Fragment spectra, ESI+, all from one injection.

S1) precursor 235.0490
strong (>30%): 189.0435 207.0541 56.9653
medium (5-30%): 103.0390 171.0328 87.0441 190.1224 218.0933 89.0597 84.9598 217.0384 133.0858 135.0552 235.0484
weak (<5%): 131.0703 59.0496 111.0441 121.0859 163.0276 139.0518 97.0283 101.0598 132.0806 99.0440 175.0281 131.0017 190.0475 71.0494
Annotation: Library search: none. Formula: undetermined. Precursor loses CO to 207.0541, CH2O2 to 189.0435, CH2O2 + H2O to 171.0328. By mass alone: 103.0390 C4H7O3+, 89.0597 C4H9O2+, 87.0441 C4H7O2+. Elutes at 57 s.

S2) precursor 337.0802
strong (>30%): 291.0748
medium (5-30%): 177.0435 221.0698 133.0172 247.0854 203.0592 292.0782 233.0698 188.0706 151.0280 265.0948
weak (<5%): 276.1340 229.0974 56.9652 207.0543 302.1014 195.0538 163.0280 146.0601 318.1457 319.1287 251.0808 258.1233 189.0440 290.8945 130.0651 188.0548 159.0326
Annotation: Reads as metal adduct ion. Elutes at 57 s.

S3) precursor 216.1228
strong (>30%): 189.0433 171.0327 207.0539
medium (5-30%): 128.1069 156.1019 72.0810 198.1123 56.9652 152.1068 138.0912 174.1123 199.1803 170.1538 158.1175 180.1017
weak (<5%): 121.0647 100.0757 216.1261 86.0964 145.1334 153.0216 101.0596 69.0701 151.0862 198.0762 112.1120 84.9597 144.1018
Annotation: C10H18NO4+; most likely C10H17NO4 as [M+H]+. No structure assigned. Much of the strong signal is not assigned to this ion. Elutes at 41 s.

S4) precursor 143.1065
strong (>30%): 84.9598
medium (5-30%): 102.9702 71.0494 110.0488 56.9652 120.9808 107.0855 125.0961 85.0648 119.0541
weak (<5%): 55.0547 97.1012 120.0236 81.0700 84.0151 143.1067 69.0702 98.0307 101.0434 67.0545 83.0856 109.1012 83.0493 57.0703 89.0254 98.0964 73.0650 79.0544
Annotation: Ion formula probably C8H15O2+. Much of the strong signal is not assigned to this ion. Elutes at 46 s.

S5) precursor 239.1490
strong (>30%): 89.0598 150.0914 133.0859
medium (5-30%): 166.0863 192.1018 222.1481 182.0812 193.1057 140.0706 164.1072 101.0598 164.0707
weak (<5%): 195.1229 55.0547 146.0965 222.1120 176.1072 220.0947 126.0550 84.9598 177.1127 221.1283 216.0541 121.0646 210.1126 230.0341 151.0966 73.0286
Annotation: [M+H]+ of C10H22O6; a weak lead is pentaethylene glycol, OCCOCCOCCOCCOCCO or something close to it. Elutes at 61 s.
Structure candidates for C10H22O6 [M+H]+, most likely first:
- pentaethylene glycol, OCCOCCOCCOCCOCCO 0.43
- none of these 0.57

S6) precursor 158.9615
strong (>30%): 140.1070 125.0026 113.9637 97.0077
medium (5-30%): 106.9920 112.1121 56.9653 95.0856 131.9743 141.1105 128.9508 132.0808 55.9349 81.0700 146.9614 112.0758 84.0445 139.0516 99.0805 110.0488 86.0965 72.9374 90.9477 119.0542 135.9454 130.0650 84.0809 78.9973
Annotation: Reads as iron adduct ion (FeC3H5NO3+). Elutes at 60 s.

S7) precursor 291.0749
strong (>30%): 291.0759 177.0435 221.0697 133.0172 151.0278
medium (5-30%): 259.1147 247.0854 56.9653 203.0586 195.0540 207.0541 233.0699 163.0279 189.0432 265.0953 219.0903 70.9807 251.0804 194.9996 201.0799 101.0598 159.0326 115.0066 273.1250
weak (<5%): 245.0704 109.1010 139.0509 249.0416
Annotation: Reads as calcium adduct ion (CaC10H19O7+). Elutes at 50 s.

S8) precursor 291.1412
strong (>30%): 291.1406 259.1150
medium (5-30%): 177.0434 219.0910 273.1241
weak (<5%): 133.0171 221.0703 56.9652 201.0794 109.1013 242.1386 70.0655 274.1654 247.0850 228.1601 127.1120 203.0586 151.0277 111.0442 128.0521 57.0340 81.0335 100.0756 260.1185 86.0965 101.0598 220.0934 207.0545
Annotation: Ion formula C11H24NaO7+; adduct and structure open. This ion alone may not settle the call. Elutes at 60 s.

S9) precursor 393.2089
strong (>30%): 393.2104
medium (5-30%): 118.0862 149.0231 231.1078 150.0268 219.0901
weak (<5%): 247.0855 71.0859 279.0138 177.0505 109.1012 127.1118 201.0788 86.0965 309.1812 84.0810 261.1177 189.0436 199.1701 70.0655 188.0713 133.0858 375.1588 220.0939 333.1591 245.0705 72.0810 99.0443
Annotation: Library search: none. Formula: undetermined. By mass alone: 118.0862 C5H12NO2+, 109.1012 C8H13+, 71.0859 C5H11+. Elutes at 45 s.

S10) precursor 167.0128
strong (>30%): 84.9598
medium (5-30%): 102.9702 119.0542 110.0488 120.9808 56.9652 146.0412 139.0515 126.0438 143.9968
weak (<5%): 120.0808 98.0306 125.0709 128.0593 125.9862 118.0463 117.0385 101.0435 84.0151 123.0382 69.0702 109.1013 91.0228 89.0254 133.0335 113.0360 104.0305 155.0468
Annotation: Reads as calcium adduct ion (CaC5H7N2O2+). This scan alone may not settle the call. Elutes at 51 s.

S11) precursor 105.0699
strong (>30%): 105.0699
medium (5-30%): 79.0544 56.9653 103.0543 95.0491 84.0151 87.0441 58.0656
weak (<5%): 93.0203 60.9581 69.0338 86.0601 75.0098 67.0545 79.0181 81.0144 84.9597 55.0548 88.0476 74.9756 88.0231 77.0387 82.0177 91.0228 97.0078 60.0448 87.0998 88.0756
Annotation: Ion formula C8H9+; adduct and structure open. Elutes at 49 s.

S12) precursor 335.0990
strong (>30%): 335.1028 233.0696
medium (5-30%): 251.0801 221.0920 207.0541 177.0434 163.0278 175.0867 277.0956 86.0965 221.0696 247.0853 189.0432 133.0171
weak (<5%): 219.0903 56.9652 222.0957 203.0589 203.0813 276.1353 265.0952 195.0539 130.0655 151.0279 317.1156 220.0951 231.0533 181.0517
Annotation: Reads as calcium adduct ion (CaC10H21N3O7+). Elutes at 59 s.

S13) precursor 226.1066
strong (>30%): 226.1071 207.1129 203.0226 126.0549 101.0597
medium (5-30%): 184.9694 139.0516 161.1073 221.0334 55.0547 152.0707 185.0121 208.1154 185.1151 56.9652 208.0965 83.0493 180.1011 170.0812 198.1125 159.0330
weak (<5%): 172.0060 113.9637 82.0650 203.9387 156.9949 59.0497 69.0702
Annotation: Ion formula probably C11H16NO4+. This scan alone may not settle the call. Elutes at 47 s.

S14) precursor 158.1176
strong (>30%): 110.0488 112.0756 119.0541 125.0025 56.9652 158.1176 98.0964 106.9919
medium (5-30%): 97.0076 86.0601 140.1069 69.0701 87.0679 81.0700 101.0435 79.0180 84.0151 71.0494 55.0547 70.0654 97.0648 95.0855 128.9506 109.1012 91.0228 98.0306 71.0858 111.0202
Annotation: Ion formula C8H16NO2+; adduct and structure open. Much of the strong signal is not assigned to this ion. Elutes at 44 s.

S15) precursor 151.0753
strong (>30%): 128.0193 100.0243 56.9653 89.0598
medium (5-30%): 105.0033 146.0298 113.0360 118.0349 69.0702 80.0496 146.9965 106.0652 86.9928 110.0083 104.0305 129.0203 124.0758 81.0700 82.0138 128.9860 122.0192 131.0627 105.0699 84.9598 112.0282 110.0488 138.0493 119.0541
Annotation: C9H11O2+; most likely C9H10O2 as [M+H]+. No structure assigned. Much of the strong signal is not assigned to this ion. Elutes at 52 s.

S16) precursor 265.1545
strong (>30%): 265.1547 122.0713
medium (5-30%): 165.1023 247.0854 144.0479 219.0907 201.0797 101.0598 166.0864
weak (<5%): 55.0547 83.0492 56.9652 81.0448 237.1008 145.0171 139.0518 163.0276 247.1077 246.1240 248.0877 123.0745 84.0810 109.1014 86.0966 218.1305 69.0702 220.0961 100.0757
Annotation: Ion formula probably C14H21N2O3+. This scan alone may not settle the call. Elutes at 46 s.

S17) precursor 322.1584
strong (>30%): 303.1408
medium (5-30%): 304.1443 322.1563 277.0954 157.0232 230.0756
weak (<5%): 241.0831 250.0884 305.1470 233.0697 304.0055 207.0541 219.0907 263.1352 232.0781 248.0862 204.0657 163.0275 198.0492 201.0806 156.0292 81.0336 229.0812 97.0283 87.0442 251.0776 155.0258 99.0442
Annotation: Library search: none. Tentative formulas, best first: C16H24N3O2S+ (score 0.20, explains 43%). Elutes at 59 s.

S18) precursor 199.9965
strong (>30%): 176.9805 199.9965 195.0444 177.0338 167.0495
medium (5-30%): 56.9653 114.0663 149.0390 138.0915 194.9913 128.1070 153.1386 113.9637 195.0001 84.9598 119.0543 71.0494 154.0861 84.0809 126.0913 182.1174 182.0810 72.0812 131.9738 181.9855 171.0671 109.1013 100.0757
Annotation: Reads as iron adduct ion (FeC2H9N4O2Na+). This scan alone may not settle the call. Elutes at 59 s.

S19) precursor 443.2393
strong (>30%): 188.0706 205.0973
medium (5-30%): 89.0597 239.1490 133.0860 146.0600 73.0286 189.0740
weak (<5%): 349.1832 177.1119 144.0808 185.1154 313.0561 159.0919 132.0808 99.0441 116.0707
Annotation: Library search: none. Tentative formulas, best first: C21H35N2O8+ (score 0.18, explains 86%). By mass alone: 133.0860 C6H13O3+, 89.0597 C4H9O2+, 73.0286 C3H5O2+. Possible markers: 133.0860 (polyethylene glycol unit), 89.0597 (polyethylene glycol unit). Elutes at 47 s.

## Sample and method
Organism: Homo sapiens
Instrument: Q Exactive
Study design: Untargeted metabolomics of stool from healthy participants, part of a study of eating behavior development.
Method: C18 RP-UHPLC, Q Exactive, positive mode
Extract: ethanol-water (9:1)
Material: stool
Clinical group: healthy
Dataset: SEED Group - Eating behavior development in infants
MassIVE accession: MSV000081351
